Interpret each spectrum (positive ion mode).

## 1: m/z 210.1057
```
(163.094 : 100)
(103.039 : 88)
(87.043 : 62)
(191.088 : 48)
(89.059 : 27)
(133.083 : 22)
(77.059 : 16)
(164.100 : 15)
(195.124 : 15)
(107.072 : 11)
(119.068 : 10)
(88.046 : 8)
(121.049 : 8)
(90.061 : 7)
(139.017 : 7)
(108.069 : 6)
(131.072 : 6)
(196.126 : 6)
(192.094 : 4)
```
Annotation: No formula scored well. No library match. Elutes at 0.9 min.

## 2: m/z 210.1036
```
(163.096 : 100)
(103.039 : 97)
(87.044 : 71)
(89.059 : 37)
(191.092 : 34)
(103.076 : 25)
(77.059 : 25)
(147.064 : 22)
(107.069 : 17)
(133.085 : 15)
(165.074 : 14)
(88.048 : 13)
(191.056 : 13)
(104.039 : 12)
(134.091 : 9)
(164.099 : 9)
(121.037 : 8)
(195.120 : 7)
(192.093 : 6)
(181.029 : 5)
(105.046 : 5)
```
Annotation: No formula scored well. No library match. Elutes at 1.0 min.

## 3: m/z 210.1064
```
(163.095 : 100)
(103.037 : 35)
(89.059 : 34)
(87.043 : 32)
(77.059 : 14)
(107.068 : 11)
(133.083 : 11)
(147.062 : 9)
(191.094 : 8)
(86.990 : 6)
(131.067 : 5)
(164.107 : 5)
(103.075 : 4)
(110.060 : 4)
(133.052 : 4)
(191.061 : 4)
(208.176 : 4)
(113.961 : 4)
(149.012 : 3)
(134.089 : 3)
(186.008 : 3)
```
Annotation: Low-mass fragments fit 77.059 C3H9O2+. No formula scored well. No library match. Elutes at 1.0 min.

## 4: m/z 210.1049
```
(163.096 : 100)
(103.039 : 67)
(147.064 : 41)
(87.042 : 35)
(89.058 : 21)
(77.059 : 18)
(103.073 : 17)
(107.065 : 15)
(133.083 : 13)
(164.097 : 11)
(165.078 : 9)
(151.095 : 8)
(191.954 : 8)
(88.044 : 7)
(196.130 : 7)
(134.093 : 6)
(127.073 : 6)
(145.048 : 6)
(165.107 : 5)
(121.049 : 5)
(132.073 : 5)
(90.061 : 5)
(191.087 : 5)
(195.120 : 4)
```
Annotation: No formula scored well. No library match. Elutes at 1.0 min.

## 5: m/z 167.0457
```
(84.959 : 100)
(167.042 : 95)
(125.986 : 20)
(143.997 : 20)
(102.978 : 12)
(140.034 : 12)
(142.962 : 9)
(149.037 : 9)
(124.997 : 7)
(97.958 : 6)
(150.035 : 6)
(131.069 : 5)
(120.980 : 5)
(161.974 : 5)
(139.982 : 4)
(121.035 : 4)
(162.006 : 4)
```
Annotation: Neutral losses: HCN to 140.034. Low-mass fragments fit 140.034 C6H6NO3+. No formula scored well. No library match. Elutes at 1.2 min.

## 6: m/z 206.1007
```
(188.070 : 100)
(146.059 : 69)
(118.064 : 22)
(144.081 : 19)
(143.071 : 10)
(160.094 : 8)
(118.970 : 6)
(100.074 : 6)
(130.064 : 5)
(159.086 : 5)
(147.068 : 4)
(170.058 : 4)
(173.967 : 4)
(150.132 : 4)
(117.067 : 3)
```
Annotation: [M+H]+ of C11H12N2O2; best candidate, uncertain: Tryptophan, NC(Cc1c[nH]c2ccccc12)C(=O)O. What was isolated is the M+1 isotope of that ion. Estimated probability 0.70. Elutes at 1.8 min.

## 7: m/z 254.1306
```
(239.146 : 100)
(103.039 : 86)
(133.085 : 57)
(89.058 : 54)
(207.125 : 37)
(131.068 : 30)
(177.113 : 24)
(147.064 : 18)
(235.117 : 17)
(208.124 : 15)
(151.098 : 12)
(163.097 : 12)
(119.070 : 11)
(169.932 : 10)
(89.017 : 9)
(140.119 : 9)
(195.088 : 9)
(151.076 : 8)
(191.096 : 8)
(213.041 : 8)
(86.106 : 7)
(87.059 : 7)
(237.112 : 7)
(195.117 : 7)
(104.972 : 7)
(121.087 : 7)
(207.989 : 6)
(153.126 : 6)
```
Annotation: Neutral losses: CH2O2 to 208.124. No formula scored well. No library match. Elutes at 1.9 min.

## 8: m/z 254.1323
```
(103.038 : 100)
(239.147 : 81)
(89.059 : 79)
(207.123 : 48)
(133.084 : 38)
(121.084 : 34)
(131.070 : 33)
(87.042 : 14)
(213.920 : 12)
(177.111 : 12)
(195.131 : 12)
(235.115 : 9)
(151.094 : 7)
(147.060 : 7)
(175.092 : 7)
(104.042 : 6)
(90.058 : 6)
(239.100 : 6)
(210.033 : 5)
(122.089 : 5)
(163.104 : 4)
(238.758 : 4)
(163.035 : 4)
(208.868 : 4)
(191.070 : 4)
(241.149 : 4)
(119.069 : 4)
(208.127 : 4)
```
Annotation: Probably not a sample metabolite as such: magnesium adduct ion, MgC8H21N3O3Na+. Estimated probability 0.52. Elutes at 1.9 min.

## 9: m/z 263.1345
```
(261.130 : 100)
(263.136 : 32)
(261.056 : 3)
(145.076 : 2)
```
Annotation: Ion formula probably C12H20N2NaO3+. Another ion of the same compound would help confirm this. Elutes at 1.9 min.

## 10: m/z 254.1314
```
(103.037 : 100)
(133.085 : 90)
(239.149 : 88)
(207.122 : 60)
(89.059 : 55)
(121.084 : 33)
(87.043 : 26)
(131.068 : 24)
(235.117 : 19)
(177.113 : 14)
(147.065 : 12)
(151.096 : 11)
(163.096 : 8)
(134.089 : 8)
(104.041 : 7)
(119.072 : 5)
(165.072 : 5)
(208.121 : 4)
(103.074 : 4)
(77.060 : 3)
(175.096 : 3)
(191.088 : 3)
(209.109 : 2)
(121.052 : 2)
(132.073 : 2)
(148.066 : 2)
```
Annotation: Probably not a sample metabolite as such: magnesium adduct ion, MgC8H21N3O3Na+. Estimated probability 0.52. Elutes at 1.9 min.

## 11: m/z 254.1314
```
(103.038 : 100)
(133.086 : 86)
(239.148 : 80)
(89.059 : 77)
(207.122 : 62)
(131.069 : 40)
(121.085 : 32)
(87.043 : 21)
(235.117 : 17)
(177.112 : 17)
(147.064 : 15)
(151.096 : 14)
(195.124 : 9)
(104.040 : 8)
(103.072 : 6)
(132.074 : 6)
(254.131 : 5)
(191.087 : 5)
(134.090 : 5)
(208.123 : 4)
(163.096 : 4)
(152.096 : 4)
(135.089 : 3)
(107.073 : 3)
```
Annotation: No formula scored well. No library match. Elutes at 2.0 min.

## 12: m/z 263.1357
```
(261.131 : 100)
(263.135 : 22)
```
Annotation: Ion formula probably C12H20N2NaO3+. Another ion of the same compound would help confirm this. Elutes at 2.0 min.

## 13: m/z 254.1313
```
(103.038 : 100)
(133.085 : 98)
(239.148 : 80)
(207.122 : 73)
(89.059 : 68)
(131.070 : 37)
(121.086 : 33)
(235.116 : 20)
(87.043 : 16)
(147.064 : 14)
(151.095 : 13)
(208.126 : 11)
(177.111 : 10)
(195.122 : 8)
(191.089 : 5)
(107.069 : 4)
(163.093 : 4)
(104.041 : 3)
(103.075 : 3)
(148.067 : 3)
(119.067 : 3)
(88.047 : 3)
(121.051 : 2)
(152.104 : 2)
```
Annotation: No formula scored well. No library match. Elutes at 2.0 min.

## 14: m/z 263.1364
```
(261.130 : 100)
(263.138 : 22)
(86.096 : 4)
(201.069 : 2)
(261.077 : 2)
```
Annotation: Ion formula probably C12H20N2NaO3+. Another ion of the same compound would help confirm this. Elutes at 2.0 min.

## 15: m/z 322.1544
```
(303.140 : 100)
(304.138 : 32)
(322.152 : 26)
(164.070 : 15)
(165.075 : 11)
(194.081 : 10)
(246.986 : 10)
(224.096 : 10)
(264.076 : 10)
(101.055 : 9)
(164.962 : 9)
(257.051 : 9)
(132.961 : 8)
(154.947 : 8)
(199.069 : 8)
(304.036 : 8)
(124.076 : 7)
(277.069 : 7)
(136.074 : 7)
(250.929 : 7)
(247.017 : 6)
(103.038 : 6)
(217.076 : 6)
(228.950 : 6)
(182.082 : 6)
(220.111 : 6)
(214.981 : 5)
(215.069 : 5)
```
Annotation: Ion formula probably C19H20N3O2+. This scan alone may not settle the call. Elutes at 2.1 min.

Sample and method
Source: Homo sapiens
Mass spectrometer: maXis
Study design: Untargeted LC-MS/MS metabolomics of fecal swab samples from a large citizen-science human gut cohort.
Clinical group: healthy
Material: feces
Extract: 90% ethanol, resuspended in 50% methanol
Data set: AmericanGut3K dataset
